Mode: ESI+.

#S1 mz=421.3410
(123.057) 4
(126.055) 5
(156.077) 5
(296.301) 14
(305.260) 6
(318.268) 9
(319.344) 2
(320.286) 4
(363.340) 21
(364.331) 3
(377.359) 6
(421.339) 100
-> Best ion formula, uncertain: C23H46N2NaO3+. This scan alone may not settle the call. RT 351 s.

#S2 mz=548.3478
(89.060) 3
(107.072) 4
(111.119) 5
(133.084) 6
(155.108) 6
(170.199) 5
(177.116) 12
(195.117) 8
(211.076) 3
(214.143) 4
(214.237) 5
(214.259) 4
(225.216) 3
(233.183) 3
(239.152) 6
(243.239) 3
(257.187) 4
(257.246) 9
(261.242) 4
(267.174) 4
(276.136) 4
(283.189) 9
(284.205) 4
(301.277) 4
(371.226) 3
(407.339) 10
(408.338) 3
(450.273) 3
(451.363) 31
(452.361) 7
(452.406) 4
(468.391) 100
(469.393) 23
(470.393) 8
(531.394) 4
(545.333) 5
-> Best ion formula, uncertain: C24H54NO10S+. RT 354 s.

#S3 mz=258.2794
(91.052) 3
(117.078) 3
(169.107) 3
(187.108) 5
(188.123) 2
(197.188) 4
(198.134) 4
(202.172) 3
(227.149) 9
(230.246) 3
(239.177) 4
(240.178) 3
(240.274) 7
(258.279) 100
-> Best ion formula, uncertain: C16H36NO+. This scan alone may not settle the call. RT 354 s.

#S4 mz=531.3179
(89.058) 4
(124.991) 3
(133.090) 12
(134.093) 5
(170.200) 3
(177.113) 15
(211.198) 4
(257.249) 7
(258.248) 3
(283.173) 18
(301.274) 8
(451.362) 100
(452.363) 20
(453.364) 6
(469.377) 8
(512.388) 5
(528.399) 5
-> [M+H]+ of C24H50O10S; a weak lead is CCCCCCCCCCCCOCCOCCOCCOCCOCCOCCOS(=O)(=O)O or something close to it. Likely class: Organic sulfuric acids and derivatives. RT 355 s.
Possible structures for C24H50O10S [M+H]+ (probability): CCCCCCCCCCCCOCCOCCOCCOCCOCCOCCOS(=O)(=O)O: 0.63 | none of these: 0.37
Peak formulas, by exact mass: 89.058 C4H9O2+ | 177.113 C8H17O4+ | 257.249 C16H33O2+ | 301.274 C18H37O3+ | 451.362 C24H51O7+ (loss of SO3)

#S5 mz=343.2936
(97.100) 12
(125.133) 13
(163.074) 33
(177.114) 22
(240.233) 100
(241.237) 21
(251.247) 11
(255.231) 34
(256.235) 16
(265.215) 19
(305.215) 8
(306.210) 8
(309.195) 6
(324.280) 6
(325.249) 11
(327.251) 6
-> Best ion formula, uncertain: C19H39N2O3+. Likely class: Carboxylic acids and derivatives. RT 355 s.
Peak formulas, by exact mass: 125.133 C9H17+ | 240.233 C15H30NO+ | 251.247 C16H31N2+ (loss of C3H8O3) | 255.231 C16H31O2+ (loss of C3H8N2O) | 265.215 C17H29O2+ (loss of C2H10N2O)

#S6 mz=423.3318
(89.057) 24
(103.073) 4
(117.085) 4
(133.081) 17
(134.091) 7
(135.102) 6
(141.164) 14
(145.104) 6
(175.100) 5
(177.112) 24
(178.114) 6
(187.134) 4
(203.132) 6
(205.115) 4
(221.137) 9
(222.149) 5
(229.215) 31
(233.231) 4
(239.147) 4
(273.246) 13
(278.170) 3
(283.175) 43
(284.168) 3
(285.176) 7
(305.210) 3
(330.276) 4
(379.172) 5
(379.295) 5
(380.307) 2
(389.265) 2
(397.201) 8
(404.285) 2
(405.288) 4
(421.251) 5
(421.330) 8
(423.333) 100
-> Best ion formula, uncertain: C22H47O7+. This scan alone may not settle the call. RT 356 s.

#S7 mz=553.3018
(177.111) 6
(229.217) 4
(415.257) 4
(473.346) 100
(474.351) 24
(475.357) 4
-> [M+Na]+ of C24H50O10S; a weak lead is CCCCCCCCCCCCOCCOCCOCCOCCOCCOCCOS(=O)(=O)O or something close to it. Likely class: Organic sulfuric acids and derivatives. RT 356 s.
Possible structures for C24H50O10S [M+Na]+ (probability): CCCCCCCCCCCCOCCOCCOCCOCCOCCOCCOS(=O)(=O)O: 0.64 | none of these: 0.36
Peak formulas, by exact mass: 177.111 C8H17O4+ | 473.346 C24H50NaO7+ (loss of SO3)

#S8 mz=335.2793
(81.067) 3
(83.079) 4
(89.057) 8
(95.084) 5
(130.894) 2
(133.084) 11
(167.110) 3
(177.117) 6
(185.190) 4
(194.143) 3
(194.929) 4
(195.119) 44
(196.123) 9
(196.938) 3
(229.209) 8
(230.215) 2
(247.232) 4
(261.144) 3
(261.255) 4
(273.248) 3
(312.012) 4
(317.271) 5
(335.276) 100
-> C18H39O5+; most likely C18H38O5 as [M+H]+. No structure assigned. RT 357 s.

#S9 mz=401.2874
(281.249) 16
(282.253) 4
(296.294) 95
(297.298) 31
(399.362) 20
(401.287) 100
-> Best ion formula, uncertain: C20H42NaO6+. This ion alone may not settle the call. RT 357 s.

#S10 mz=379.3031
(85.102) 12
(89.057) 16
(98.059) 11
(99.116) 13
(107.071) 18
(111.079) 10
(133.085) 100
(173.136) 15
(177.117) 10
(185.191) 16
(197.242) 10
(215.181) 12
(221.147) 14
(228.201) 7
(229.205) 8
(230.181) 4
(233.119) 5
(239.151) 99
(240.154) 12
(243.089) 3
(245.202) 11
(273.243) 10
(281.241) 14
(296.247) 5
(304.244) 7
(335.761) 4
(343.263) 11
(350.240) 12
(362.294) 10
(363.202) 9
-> Small ions: 107.071 C4H11O3+, 99.116 C7H15+, 85.102 C6H13+. RT 358 s.

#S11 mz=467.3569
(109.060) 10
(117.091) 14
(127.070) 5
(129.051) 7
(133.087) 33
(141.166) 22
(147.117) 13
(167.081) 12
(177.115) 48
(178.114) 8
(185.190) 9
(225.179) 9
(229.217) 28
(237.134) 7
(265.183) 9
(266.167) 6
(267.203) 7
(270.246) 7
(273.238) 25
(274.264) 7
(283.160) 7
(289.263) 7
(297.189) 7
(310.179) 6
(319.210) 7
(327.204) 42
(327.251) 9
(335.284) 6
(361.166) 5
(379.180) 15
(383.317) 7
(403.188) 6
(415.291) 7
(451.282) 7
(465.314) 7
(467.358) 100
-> Best ion formula, uncertain: C24H51O8+. RT 358 s.

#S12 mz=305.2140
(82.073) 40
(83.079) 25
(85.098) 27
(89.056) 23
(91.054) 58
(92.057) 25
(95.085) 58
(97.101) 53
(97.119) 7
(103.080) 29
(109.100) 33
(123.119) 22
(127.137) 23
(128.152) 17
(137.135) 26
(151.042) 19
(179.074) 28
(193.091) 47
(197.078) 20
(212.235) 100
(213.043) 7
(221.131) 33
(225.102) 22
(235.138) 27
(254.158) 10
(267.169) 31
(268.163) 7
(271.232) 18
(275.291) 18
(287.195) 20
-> Small ions: 97.101 C7H13+, 95.085 C7H11+. RT 358 s.

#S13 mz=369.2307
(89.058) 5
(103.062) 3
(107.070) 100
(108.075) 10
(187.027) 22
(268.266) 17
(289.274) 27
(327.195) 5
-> Neutral losses: SO3 to 289.274. Small ions: 107.070 C4H11O3+. RT 359 s.

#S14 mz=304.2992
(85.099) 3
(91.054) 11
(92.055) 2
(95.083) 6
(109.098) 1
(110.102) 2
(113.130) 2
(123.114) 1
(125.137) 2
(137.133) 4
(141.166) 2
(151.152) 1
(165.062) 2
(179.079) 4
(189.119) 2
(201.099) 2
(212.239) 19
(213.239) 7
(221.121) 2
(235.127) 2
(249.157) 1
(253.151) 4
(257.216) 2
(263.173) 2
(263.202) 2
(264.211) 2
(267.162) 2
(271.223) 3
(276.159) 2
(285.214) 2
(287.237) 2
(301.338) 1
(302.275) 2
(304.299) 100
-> Ion formula C21H38N+; adduct and structure open. RT 359 s.

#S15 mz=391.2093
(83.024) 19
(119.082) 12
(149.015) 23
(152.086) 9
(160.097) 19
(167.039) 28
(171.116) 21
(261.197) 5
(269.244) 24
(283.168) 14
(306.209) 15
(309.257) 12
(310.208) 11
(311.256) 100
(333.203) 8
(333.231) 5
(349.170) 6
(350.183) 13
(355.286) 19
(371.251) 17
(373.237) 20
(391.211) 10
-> Small ions: 171.116 C13H15+, 83.024 C3H3N2O+. RT 361 s.

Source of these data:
Sample origin: Homo sapiens
Mass spectrometer: maXis
Preparation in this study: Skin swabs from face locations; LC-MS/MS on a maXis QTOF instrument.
Material: facial skin swab
Treatment: Colgate facial cleanser
Time: day 14, 24 hours after use
Data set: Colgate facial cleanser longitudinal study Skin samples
